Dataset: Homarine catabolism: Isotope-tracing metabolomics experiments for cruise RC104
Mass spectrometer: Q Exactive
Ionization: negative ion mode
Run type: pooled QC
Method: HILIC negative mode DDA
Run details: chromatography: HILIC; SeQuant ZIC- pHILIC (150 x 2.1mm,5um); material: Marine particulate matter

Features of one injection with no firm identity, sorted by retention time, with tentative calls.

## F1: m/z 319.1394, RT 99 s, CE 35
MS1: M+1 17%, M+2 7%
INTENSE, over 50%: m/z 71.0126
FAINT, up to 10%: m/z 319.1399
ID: Best ion formula, uncertain: C14H23O8-.

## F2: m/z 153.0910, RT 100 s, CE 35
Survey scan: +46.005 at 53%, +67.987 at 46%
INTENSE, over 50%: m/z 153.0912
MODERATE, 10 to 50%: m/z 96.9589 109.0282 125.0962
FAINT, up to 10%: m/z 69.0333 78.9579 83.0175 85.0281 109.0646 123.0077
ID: Best ion formula, uncertain: C9H13O2-. A better scan would help confirm this.

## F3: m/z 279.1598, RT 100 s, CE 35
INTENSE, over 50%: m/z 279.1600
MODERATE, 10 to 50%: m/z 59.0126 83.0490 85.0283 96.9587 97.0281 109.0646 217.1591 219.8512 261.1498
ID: Ion formula C16H23O4-; adduct and structure open. A better scan would help confirm this.

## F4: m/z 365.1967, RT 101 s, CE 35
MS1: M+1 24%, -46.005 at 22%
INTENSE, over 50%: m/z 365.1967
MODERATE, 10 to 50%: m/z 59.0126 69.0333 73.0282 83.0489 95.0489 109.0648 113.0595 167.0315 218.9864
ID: Best ion formula, uncertain: C20H29O6-.

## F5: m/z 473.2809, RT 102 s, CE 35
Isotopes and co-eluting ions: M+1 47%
INTENSE, over 50%: m/z 473.2824 [C28H42O4P- precursor]
FAINT, up to 10%: m/z 104.8948 205.1594 [C14H21O-] 283.8138 309.0486 337.6504 420.6642 457.2510 [C27H38O4P-]
ID: Best ion formula, uncertain: C28H42O4P-. A better scan would help confirm this. Estimated probability 0.76.
Structure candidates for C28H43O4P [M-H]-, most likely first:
  bis(3,5-ditert-butyl-4-hydroxyphenyl)phosphinic acid, CC(C)(C)c1cc(P(=O)(O)c2cc(C(C)(C)C)c(O)c(C(C)(C)C)c2)cc(C(C)(C)C)c1O: 0.23
  bis(2,4-ditert-butylphenyl) hydrogen phosphate, CC(C)(C)c1ccc(OP(=O)(O)Oc2ccc(C(C)(C)C)cc2C(C)(C)C)c(C(C)(C)C)c1: 0.10
  CC(C)(C)CC(C)(C)c1ccc(OP(=O)(O)Oc2ccc(C(C)(C)CC(C)(C)C)cc2)cc1: 0.04
  not listed: 0.63

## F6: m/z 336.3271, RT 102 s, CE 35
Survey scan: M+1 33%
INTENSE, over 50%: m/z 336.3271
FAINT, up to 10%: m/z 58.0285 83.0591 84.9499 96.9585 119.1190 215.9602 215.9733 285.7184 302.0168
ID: Best ion formula, uncertain: C22H42NO-. A better scan would help confirm this.

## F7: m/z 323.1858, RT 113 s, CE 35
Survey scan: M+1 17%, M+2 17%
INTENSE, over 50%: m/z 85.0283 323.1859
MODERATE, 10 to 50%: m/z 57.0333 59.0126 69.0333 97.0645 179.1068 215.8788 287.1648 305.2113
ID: Best ion formula, uncertain: C18H27O5-. A better scan would help confirm this.

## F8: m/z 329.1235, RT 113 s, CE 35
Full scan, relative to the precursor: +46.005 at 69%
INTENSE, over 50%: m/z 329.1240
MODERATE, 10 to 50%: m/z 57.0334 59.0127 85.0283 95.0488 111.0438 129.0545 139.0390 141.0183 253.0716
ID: Likely formula C15H22O8 ([M-H]-, ion C15H21O8-).

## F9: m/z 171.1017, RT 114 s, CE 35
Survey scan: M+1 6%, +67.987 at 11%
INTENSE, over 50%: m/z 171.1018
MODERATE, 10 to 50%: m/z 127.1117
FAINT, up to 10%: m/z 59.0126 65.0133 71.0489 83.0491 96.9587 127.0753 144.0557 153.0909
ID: Ion formula C9H15O3-; adduct and structure open. A better scan would help confirm this.

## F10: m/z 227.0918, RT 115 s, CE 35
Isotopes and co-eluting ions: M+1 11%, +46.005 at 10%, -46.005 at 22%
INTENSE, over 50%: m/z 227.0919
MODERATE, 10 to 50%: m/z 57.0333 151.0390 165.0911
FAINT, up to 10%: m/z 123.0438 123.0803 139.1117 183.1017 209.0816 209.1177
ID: Best ion formula, uncertain: C11H15O5-.

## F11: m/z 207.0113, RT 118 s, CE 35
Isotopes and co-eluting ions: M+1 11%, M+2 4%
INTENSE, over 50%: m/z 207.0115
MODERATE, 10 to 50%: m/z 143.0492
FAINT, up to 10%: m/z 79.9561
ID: Ion formula C10H7O3S-; adduct and structure open. A better scan would help confirm this.

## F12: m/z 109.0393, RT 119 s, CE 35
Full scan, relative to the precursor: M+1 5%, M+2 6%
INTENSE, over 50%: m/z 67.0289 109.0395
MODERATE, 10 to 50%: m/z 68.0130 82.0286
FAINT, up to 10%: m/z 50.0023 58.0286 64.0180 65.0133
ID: Losses from the precursor: HCN to 82.0286, C2H2O to 67.0289.

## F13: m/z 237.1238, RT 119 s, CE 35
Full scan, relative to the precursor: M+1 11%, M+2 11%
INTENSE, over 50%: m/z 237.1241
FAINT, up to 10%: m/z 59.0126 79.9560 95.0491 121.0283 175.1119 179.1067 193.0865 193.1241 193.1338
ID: Ion formula C12H17N2O3-; adduct and structure open. A better scan would help confirm this.

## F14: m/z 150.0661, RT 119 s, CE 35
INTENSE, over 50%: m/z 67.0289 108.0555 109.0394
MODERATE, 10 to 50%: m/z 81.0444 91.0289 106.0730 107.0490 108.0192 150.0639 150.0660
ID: Losses from the precursor: C2H2O to 108.0555, C3H6 to 108.0192.

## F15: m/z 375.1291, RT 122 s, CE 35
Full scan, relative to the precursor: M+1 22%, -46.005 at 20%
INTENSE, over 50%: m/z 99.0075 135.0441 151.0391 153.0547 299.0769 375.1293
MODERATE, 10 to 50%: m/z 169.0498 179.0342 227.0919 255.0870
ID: Ion formula C16H23O10-; adduct and structure open.

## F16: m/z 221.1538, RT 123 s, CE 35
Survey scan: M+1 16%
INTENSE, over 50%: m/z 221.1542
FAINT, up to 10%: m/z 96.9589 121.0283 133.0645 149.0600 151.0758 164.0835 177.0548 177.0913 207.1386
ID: Ion formula C14H21O2-; adduct and structure open. Possibly formed in the source.

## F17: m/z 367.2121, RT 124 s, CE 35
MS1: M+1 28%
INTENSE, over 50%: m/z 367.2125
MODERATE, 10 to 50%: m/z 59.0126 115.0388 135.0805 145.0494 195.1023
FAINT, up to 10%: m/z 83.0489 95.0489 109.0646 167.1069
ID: Best ion formula, uncertain: C20H31O6-. A better scan would help confirm this.

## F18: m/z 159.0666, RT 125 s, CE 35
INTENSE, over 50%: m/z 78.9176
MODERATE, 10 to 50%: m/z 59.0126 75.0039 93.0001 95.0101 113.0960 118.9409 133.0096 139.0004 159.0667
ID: Best ion formula, uncertain: C8H7N4-. A better scan would help confirm this. Some main peaks are unassigned, so the spectrum may be mixed. The spectrum may be mixed.

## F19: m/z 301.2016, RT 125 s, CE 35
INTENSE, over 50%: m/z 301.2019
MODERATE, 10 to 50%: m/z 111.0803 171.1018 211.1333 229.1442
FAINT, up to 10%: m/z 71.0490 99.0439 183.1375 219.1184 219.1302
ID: Likely formula C16H30O5 ([M-H]-, ion C16H29O5-).

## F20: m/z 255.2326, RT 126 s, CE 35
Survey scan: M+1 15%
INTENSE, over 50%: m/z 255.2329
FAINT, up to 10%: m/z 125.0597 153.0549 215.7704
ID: Best ion formula, uncertain: C16H31O2-.

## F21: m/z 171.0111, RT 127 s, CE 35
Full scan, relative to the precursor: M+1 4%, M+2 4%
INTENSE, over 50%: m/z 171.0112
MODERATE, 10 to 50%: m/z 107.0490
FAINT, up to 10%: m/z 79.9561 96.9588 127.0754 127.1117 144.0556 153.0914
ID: Ion formula C7H7O3S-; adduct and structure open. A better scan would help confirm this.

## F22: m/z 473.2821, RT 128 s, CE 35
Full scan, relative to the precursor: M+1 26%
INTENSE, over 50%: m/z 473.2822 [C28H42O4P- precursor]
FAINT, up to 10%: m/z 61.0357 74.8807 205.1594 [C14H21O-] 266.9505 386.0445 394.6515 400.0577 457.2514 [C27H38O4P-]
ID: Best ion formula, uncertain: C28H42O4P-. Estimated probability 0.51.
Structure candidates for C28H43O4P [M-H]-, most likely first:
  CC(C)(C)CC(C)(C)c1ccc(OP(=O)(O)Oc2ccc(C(C)(C)CC(C)(C)C)cc2)cc1: 0.46
  not listed: 0.54

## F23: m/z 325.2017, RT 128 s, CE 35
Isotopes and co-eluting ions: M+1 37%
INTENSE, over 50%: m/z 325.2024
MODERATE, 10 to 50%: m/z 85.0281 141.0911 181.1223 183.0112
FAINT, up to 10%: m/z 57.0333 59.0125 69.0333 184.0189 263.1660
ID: Ion formula C18H29O5-; adduct and structure open. A better scan would help confirm this.

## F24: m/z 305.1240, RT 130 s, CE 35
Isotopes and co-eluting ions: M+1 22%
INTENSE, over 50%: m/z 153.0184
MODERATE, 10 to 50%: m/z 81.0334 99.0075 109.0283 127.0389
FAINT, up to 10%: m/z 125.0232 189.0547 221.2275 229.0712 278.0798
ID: Likely formula C13H22O8 ([M-H]-, ion C13H21O8-).

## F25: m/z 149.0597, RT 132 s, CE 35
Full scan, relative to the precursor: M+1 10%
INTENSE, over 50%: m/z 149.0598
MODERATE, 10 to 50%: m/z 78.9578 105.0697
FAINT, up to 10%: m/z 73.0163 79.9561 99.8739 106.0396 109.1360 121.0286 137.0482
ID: Losses from the precursor: C2H4 to 121.0286, CO2 to 105.0697.

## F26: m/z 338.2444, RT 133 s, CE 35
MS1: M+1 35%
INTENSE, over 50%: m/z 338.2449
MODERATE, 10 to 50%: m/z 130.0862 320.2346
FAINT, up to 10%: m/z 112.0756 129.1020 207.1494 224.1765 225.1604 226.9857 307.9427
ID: Likely formula C18H33N3O3 ([M-H]-, ion C18H32N3O3-).

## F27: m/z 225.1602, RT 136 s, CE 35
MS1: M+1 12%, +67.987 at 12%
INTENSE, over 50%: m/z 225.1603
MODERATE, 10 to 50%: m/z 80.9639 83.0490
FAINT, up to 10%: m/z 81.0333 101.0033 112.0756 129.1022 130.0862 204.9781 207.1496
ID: Ion formula C12H21N2O2-; adduct and structure open. A better scan would help confirm this.

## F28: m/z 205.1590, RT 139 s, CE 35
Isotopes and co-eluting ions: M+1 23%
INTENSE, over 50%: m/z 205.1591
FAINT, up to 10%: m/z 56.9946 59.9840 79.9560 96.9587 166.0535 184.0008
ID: Best ion formula, uncertain: C14H21O-. Possibly formed in the source.

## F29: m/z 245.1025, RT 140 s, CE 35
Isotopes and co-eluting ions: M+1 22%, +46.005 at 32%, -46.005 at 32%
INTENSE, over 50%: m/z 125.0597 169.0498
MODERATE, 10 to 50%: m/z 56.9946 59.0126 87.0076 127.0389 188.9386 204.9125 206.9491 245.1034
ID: Best ion formula, uncertain: C11H17O6-.

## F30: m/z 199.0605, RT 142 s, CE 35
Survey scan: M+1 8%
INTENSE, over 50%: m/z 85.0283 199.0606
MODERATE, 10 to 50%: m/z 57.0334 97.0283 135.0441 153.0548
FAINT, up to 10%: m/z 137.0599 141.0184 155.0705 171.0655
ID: Best ion formula, uncertain: C9H11O5-. Another ion of the same compound would help confirm this.

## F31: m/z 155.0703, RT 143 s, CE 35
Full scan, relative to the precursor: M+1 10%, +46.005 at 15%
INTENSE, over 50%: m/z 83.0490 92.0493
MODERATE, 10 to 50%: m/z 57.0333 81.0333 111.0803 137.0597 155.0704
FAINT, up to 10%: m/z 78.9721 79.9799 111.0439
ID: Best ion formula, uncertain: C8H11O3-. Possibly formed in the source.

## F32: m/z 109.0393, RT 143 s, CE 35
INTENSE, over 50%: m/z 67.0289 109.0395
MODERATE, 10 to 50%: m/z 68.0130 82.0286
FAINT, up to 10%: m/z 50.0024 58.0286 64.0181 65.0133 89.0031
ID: Losses from the precursor: HCN to 82.0286, C2H2O to 67.0289.

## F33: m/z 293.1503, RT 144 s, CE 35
INTENSE, over 50%: m/z 221.1541 [C14H21O2-] 236.1050 [C13H16O4-•] 293.1507 [C15H21N2O4- precursor]
MODERATE, 10 to 50%: m/z 99.0075 119.0490 129.1022 130.0863 180.0656 220.1462
FAINT, up to 10%: m/z 71.0125
ID: Likely formula C15H22N2O4 ([M-H]-, ion C15H21N2O4-). A better scan would help confirm this. Estimated probability 0.91. The spectrum may be mixed.

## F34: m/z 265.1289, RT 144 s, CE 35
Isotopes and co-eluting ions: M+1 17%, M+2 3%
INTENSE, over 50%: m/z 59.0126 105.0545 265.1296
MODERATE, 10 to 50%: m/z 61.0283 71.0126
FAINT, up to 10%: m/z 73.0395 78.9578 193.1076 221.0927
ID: Likely formula C11H22O7 ([M-H]-, ion C11H21O7-).
